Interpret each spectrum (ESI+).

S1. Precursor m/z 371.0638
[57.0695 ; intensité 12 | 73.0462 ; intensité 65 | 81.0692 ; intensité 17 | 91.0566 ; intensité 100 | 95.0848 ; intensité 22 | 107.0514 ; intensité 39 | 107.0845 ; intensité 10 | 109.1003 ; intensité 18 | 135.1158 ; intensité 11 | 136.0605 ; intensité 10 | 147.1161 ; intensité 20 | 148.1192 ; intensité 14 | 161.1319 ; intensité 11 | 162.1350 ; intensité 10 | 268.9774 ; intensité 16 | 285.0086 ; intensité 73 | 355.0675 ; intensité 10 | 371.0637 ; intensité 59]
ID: Reads as siloxane background ion. (p = 0.95). Retention time: 1064 s.

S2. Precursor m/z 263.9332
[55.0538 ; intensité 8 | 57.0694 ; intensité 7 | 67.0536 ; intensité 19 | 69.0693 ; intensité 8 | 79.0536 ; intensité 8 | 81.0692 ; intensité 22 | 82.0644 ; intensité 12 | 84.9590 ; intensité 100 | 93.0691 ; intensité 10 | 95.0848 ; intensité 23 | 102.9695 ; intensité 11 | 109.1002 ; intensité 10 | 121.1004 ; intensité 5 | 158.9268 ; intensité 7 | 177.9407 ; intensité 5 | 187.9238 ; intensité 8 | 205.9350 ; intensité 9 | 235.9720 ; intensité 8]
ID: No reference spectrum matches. Formula: undetermined. Low-mass fragments fit 57.0694 C4H9+, 55.0538 C4H7+. Retention time: 1066 s.

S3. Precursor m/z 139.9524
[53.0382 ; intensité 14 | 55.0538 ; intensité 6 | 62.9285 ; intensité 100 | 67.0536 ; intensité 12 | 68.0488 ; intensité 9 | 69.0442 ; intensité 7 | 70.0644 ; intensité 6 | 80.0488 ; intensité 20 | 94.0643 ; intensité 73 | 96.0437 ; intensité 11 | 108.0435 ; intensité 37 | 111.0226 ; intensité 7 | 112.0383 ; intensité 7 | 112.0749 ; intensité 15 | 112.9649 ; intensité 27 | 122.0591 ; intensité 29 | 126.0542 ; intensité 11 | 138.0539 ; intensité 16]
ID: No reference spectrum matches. Formula: undetermined. Retention time: 1067 s.

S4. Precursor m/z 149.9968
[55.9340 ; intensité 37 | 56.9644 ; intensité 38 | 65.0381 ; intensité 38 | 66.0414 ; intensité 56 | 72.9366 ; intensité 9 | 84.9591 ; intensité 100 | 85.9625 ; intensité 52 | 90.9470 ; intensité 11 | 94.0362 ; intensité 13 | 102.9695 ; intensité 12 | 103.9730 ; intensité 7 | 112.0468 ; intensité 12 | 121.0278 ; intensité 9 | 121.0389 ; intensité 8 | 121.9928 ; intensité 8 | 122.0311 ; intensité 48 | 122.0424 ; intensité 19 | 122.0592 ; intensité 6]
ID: Reads as inorganic or metal-containing ion. (p = 0.80). Retention time: 1068 s.

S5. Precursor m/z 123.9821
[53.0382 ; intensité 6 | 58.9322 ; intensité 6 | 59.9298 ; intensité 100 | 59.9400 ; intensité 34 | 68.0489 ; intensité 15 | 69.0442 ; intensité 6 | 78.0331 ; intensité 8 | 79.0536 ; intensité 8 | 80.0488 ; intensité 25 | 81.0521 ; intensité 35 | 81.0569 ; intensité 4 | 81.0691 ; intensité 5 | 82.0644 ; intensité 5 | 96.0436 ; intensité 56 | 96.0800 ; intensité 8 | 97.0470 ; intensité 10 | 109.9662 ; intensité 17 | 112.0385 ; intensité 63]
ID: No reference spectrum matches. Formula: undetermined. Retention time: 1068 s.

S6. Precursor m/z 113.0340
[56.9644 ; intensité 8 | 62.9286 ; intensité 69 | 67.0537 ; intensité 12 | 68.0125 ; intensité 6 <C3H2NO+ loss of CH3NO> | 69.0442 ; intensité 6 <C3H5N2+ loss of CO2> | 70.0282 ; intensité 100 <C3H4NO+ loss of HNCO> | 71.0485 ; intensité 4 | 95.0232 ; intensité 8 <C4H3N2O+ loss of H2O> | 96.0073 ; intensité 63 <C4H2NO2+ loss of NH3> | 99.0026 ; intensité 4 | 113.0338 ; intensité 91 <C4H5N2O2+ (precursor)>]
ID: Likely Uracil, O=c1cc[nH]c(=O)[nH]1 or a close isomer (C4H4N2O2, [M+H]+). Class: Diazines. (p = 0.80). Retention time: 1072 s.
Ranked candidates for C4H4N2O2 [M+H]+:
Uracil, O=c1cc[nH]c(=O)[nH]1, p=0.40
other, p=0.60

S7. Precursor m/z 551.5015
[55.0537 ; intensité 10 <C4H7+> | 57.0693 ; intensité 100 <C4H9+> | 67.0536 ; intensité 18 <C5H7+> | 69.0692 ; intensité 19 <C5H9+> | 71.0848 ; intensité 76 <C5H11+> | 81.0691 ; intensité 34 <C6H9+> | 83.0847 ; intensité 26 <C6H11+> | 85.1003 ; intensité 48 <C6H13+> | 95.0846 ; intensité 52 <C7H11+> | 97.1002 ; intensité 17 <C7H13+> | 109.1002 ; intensité 31 <C8H13+> | 111.1157 ; intensité 5 <C8H15+> | 123.1157 ; intensité 16 <C9H15+> | 137.1314 ; intensité 8 <C10H17+> | 239.2354 ; intensité 25 <C16H31O+> | 327.0753 ; intensité 6 | 383.1382 ; intensité 5 | 551.5009 ; intensité 78 <C35H67O4+ (precursor)>]
ID: Best ion formula, uncertain: C35H67O4+. Retention time: 1074 s.

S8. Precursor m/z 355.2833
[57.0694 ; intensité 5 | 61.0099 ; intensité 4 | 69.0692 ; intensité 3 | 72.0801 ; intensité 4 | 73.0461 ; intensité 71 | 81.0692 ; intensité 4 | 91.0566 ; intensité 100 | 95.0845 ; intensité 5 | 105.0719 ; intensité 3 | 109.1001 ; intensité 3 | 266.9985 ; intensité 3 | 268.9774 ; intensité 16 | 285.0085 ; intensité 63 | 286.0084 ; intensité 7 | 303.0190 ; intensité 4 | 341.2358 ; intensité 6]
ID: Reads as siloxane background ion. (p = 0.95). Retention time: 1074 s.

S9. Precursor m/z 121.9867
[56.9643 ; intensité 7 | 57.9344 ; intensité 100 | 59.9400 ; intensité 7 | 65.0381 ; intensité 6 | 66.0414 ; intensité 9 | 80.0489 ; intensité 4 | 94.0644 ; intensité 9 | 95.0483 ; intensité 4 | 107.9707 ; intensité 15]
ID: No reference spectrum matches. Formula: undetermined. Retention time: 1075 s.

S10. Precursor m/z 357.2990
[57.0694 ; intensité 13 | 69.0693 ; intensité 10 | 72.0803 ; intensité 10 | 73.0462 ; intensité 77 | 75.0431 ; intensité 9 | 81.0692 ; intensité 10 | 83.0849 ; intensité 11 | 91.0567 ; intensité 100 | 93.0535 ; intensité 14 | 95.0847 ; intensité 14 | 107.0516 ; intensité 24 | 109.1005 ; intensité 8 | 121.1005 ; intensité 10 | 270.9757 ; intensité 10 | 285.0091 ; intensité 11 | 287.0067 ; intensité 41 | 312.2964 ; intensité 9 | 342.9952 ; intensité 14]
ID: Best ion formula, uncertain: C21H41O4+. Much of the strong signal is not assigned to this ion. Retention time: 1075 s.

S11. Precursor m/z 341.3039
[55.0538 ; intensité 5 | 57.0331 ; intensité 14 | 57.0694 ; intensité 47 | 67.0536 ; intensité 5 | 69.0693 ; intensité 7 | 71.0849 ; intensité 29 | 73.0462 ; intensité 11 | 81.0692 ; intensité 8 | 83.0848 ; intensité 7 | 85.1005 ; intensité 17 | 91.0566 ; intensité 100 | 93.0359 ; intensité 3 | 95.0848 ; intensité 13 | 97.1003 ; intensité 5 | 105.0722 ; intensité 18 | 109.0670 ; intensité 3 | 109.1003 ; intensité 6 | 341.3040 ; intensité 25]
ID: Composition C21H41O3+; not identified further. Retention time: 1076 s.

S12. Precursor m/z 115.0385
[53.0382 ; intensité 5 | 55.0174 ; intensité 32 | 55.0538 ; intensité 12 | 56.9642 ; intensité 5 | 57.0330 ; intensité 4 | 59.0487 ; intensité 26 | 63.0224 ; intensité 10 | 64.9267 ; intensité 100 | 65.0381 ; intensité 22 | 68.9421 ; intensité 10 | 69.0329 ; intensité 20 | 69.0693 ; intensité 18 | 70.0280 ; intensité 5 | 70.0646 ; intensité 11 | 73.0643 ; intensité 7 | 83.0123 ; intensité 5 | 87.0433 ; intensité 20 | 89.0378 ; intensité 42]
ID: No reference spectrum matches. Formula: undetermined. Precursor loses CO to 87.0433, CH2O2 to 69.0329, C2H4O2 to 55.0174. Low-mass fragments fit 87.0433 C4H7O2+, 69.0329 C4H5O+, 65.0381 C5H5+, 63.0224 C5H3+, 59.0487 C3H7O+, 55.0538 C4H7+, 55.0174 C3H3O+, 53.0382 C4H5+. Retention time: 1079 s.

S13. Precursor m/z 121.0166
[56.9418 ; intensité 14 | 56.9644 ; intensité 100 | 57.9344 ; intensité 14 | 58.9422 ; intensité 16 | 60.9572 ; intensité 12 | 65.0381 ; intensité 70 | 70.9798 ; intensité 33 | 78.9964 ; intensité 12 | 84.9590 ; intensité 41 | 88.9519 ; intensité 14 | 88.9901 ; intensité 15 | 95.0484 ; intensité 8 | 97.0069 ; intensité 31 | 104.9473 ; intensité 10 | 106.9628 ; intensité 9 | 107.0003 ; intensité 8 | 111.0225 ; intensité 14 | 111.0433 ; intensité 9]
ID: Probably not a sample metabolite as such: calcium adduct ion, CaC2H9O3+. (p = 0.84). Retention time: 1081 s.

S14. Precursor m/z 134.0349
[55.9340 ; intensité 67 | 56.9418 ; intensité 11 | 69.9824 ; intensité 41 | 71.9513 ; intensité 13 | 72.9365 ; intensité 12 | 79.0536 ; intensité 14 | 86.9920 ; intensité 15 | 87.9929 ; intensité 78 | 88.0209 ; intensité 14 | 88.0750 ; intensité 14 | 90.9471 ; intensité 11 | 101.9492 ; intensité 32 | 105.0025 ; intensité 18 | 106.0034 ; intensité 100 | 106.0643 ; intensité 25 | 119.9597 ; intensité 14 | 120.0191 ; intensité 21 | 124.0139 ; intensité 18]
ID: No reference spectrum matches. Formula: undetermined. Precursor loses C2H4 to 106.0034, C2H6O to 87.9929. Low-mass fragments fit 79.0536 C6H7+. Retention time: 1081 s.

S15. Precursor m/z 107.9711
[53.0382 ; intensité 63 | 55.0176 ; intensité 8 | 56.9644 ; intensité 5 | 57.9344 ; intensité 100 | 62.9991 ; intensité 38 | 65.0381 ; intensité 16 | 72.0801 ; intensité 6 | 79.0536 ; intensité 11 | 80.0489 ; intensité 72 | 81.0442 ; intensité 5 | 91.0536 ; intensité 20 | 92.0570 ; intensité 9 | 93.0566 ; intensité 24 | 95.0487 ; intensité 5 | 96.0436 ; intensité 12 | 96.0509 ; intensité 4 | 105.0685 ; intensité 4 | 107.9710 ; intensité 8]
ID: Probably not a sample metabolite as such: nickel adduct ion, NiCH6O2+. This scan alone may not settle the call. (p = 0.80). Retention time: 1081 s.

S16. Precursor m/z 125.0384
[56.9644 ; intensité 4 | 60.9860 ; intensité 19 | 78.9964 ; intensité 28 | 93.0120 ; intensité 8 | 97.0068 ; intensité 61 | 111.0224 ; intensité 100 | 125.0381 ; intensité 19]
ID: Probably not a sample metabolite as such: aluminium adduct ion, AlC2H10O4+. (p = 0.86). Retention time: 1082 s.

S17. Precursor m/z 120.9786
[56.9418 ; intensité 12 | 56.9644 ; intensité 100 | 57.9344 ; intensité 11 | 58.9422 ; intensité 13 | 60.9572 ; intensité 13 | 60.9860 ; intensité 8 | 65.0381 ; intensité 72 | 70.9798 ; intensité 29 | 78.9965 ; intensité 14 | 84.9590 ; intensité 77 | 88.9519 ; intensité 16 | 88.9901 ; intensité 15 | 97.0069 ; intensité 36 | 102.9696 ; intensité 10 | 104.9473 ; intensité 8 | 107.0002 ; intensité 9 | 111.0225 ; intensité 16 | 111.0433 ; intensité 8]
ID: Reads as inorganic or metal-containing ion. This scan alone may not settle the call. (p = 0.78). Retention time: 1085 s.

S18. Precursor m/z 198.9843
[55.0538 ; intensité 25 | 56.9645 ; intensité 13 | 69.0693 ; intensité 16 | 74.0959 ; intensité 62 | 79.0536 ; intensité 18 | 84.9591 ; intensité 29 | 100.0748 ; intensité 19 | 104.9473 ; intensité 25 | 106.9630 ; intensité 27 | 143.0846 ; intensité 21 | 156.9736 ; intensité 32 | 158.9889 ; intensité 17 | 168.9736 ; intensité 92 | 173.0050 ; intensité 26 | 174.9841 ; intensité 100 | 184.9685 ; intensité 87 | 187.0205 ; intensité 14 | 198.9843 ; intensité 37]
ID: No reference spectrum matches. Formula: undetermined. Precursor loses CH2O to 168.9736, C2H2O to 156.9736. Retention time: 1085 s.

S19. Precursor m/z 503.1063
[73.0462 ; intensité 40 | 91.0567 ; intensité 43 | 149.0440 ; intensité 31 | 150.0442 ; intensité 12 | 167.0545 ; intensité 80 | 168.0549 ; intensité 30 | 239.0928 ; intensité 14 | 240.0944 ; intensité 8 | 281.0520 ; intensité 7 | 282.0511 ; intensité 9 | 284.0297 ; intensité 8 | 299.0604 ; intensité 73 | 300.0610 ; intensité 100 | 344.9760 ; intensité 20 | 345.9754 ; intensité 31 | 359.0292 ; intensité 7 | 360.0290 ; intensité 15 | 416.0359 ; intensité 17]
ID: Reads as siloxane background ion. (p = 0.95). Retention time: 1090 s.

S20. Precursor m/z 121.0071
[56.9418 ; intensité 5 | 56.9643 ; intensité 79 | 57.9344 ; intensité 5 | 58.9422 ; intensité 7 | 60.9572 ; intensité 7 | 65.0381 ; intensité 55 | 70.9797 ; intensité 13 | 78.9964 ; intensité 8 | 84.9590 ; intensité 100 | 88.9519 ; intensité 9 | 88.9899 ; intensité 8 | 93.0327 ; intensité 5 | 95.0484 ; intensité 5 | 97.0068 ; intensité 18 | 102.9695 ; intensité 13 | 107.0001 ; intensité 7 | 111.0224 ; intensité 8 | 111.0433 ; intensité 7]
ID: Reads as inorganic or metal-containing ion. (p = 0.80). Retention time: 1091 s.

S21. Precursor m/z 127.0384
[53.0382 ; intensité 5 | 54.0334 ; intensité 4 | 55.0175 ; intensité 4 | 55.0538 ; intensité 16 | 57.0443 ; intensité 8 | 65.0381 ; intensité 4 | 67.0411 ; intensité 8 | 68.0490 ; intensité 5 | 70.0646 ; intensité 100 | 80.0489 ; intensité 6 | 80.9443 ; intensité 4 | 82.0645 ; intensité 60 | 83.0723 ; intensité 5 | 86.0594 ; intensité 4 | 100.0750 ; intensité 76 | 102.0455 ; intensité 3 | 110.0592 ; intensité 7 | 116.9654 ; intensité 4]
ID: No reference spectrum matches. Formula: undetermined. Low-mass fragments fit 57.0443 C2H5N2+, 55.0538 C4H7+, 53.0382 C4H5+. Retention time: 1093 s.

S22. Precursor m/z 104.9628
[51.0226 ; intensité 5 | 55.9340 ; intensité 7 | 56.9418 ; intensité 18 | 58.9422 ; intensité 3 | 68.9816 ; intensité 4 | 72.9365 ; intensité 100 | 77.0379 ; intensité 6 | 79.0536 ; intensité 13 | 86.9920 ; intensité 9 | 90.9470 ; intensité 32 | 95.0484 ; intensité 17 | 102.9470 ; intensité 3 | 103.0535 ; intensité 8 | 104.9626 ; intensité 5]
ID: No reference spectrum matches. Formula: undetermined. Precursor loses CH4O to 72.9365. Retention time: 1093 s.

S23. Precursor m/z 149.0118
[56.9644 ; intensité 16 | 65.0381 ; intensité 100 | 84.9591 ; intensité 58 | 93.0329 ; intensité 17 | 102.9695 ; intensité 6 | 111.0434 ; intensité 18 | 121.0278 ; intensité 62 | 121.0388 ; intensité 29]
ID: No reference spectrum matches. Formula: undetermined. Retention time: 1093 s.

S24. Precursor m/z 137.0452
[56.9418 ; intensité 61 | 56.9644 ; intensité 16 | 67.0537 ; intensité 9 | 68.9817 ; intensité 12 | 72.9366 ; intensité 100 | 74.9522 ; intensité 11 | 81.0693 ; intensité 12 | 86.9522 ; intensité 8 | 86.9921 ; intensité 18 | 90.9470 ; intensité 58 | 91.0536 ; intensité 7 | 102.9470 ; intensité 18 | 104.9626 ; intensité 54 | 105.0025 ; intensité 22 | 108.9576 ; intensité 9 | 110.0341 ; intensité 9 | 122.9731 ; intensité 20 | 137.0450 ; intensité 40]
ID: Composition C5H5N4O+; not identified further. Much of the strong signal is not assigned to this ion. Retention time: 1095 s.

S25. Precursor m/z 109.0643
[53.0382 ; intensité 67 <C4H5+ loss of C3H4O> | 55.0538 ; intensité 23 <C4H7+ loss of C3H2O> | 58.9322 ; intensité 10 | 59.9298 ; intensité 11 | 60.9376 ; intensité 10 | 65.0381 ; intensité 14 <C5H5+ loss of C2H4O> | 66.0459 ; intensité 7 | 67.0537 ; intensité 95 <C5H7+ loss of C2H2O> | 69.0693 ; intensité 8 | 72.9365 ; intensité 100 | 79.0536 ; intensité 42 <C6H7+ loss of CH2O> | 81.0328 ; intensité 26 <C5H5O+ loss of C2H4> | 81.0692 ; intensité 46 <C6H9+ loss of CO> | 90.9470 ; intensité 33 | 91.0535 ; intensité 9 <C7H7+ loss of H2O> | 94.0406 ; intensité 28 <C6H6O+•> | 95.0484 ; intensité 15 <C6H7O+ loss of CH2> | 109.0640 ; intensité 33 <C7H9O+ (precursor)>]
ID: Likely formula C7H8O ([M+H]+, ion C7H9O+). (p = 0.86). Retention time: 1095 s.

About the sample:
Mass spectrometer: Orbitrap Fusion Lumos
Study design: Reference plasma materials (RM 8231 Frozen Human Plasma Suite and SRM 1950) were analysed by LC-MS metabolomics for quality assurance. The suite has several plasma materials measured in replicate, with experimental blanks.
Run type: blank
Method: C18 HSS T3, positive mode
Project: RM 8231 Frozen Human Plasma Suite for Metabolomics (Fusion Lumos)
